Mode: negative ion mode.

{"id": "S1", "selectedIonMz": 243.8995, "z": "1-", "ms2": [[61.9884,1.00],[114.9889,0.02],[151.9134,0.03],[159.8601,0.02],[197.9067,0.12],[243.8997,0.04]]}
Reads as inorganic or metal-containing ion. A better scan would help confirm this. Retention 188 s. CE 77.

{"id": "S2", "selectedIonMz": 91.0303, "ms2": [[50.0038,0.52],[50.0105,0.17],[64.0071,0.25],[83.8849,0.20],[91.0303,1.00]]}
Ion C5H3N2-, likely [M-H]- of C5H4N2; structure open. Retention 183 s. CE 77.
Possible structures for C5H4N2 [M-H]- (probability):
0.29 Pyrrole-2-carbonitrile, N#Cc1ccc[nH]1
0.05 1H-pyrrole-3-carbonitrile, N#Cc1cc[nH]c1
0.05 3-isocyano-1H-pyrrole, [C-]#[N+]c1cc[nH]c1
0.61 something else
Annotated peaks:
91.0303 = C5H3N2- precursor
64.0071 = C3N2-•
50.0038 = C3N- loss of C2H3N

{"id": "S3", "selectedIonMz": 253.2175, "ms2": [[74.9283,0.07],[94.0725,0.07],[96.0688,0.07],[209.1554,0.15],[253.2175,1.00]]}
Ion formula C16H29O2-; adduct and structure open. May be an in-source fragment. Retention 182 s. CE 77.

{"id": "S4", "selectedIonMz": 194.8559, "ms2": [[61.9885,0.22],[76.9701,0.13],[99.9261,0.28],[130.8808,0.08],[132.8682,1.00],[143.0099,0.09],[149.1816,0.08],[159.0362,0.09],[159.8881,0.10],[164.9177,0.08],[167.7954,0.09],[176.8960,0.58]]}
Reads as inorganic or metal-containing ion. A better scan would help confirm this. The spectrum may be mixed. Retention 185 s. CE 77.

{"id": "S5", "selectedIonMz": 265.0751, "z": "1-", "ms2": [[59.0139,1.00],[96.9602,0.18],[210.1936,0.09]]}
Best ion formula, uncertain: C10H17O6S-. Retention 186 s. CE 77.
Annotated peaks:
96.9602 = HO4S-
59.0139 = C2H3O2-

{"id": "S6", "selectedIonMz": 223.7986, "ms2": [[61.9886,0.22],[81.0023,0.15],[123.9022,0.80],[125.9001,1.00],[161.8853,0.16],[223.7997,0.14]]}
Reads as inorganic or metal-containing ion. Retention 182 s. CE 77.

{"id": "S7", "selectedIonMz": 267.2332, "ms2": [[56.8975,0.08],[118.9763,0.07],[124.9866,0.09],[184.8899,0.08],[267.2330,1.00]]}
Best ion formula, uncertain: C17H31O2-. Retention 184 s. CE 77.

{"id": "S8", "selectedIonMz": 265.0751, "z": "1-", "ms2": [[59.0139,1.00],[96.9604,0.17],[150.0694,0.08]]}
Best ion formula, uncertain: C10H17O6S-. Retention 183 s. CE 77.
Annotated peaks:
96.9604 = HO4S-
59.0139 = C2H3O2-

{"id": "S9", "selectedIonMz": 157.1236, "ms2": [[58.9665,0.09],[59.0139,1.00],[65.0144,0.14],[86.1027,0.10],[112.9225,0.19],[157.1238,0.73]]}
Ion C9H17O2-, likely [M-H]- of C9H18O2; structure open. The spectrum may be mixed. Retention 186 s. CE 77.
Possible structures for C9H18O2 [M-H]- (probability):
0.34 Heptyl acetate, CCCCCCCOC(C)=O
0.66 something else
Annotated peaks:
157.1238 = C9H17O2- precursor
59.0139 = C2H3O2- loss of C7H14

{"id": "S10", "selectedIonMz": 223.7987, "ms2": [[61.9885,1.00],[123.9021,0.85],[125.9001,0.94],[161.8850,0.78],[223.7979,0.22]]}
Reads as inorganic or metal-containing ion. Retention 187 s. CE 77.

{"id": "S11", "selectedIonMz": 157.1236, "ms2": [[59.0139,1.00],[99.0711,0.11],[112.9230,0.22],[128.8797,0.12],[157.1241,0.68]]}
Ion C9H17O2-, likely [M-H]- of C9H18O2; structure open. The spectrum may be mixed. Retention 182 s. CE 77.
Possible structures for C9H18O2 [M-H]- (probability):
0.28 Heptyl acetate, CCCCCCCOC(C)=O
0.72 something else
Annotated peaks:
157.1241 = C9H17O2- precursor
59.0139 = C2H3O2- loss of C7H14

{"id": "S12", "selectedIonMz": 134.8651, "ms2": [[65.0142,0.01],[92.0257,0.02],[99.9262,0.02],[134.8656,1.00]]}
Reads as inorganic or metal-containing ion. A better scan would help confirm this. Retention 184 s. CE 77.

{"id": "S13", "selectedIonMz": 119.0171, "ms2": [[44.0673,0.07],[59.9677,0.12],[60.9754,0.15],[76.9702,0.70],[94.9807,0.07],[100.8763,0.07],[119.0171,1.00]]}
Best ion formula, uncertain: C4H7O2S-. Likely class: Sulfonyls. Retention 182 s. CE 77.
Annotated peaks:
119.0171 = C4H7O2S- precursor
76.9702 = CHO2S- loss of C3H6
60.9754 = CHOS- loss of C3H6O

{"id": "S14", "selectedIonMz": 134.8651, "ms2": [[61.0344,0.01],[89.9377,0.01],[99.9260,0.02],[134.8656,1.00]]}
Reads as inorganic or metal-containing ion. A better scan would help confirm this. The spectrum may be mixed. Retention 187 s. CE 77.

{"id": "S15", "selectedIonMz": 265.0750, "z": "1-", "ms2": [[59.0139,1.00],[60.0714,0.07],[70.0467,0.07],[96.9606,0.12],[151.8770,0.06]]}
Ion C10H17O6S-, likely [M-H]- of C10H18O6S; structure open. A better scan would help confirm this. Retention 189 s. CE 77.
Annotated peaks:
96.9606 = HO4S-
59.0139 = C2H3O2-

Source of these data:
Organism or sample type: Escherichia coli
Instrument: Thermo Orbitrap Exploris 240
Preparation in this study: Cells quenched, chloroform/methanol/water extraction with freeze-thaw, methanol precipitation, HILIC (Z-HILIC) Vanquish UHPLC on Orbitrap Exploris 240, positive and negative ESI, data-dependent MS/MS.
Strain: clinical isolate
Material: bacterial cell pellet
Treatment: untreated growth control
Time: 4 h
Study: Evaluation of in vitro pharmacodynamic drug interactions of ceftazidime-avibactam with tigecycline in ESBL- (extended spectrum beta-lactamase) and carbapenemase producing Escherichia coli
